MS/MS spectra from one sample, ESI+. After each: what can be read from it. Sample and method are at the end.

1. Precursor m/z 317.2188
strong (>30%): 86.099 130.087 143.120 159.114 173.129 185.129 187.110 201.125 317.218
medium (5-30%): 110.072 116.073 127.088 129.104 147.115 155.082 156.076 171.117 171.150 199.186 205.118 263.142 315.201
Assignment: C14H29N4O4+; most likely C14H28N4O4 as [M+H]+. No structure assigned. Elutes at 2.7 min.

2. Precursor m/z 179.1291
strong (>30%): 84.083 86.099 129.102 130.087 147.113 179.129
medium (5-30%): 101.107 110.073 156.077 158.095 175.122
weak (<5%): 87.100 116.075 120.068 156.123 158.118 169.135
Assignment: No confident match or formula. Elutes at 2.8 min.

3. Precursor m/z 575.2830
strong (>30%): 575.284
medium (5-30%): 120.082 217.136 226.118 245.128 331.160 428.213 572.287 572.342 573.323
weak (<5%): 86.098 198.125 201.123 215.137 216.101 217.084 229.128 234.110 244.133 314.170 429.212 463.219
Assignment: C27H39N6O8+; most likely C27H38N6O8 as [M+H]+. No structure assigned. Class: Polypeptides. Confidence 0.91. Elutes at 2.8 min.
Peak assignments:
m/z 575.284 C27H39N6O8+ precursor
m/z 463.219 C22H31N4O7+
m/z 429.212 C17H29N6O7+
m/z 331.160 C8H23N6O8+
m/z 244.133 C15H18NO2+
m/z 234.110 C8H16N3O5+
m/z 226.118 C8H14N6O2+•
m/z 217.084 C9H9N6O+
m/z 198.125 C9H16N3O2+
m/z 120.082 C8H10N+
Candidates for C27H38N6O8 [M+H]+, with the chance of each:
NC(=O)CCC(NC(=O)C1CCCN1C(=O)C1CCCN1C(=O)C(N)Cc1ccccc1)C(=O)NC(CO)C(=O)O, p=61%
none of these, p=39%

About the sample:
Source: Mus musculus
Instrument: maXis
Preparation in this study: Feces extracted with ethanol-water (9:1), sulfadimethoxine internal standard; reverse-phase C18 LC-MS, ESI positive, maXis Impact HD.
Method: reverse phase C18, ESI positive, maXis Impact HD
Extract: ethanol-water (9:1)
Genotype: Cd8a knockout
Time: 11 months
Treatment: high-fat diet
Health: SI, NASH, obese, CD8KO
Material: feces
Strain: C57Bl/6
Antibiotics: none
Title: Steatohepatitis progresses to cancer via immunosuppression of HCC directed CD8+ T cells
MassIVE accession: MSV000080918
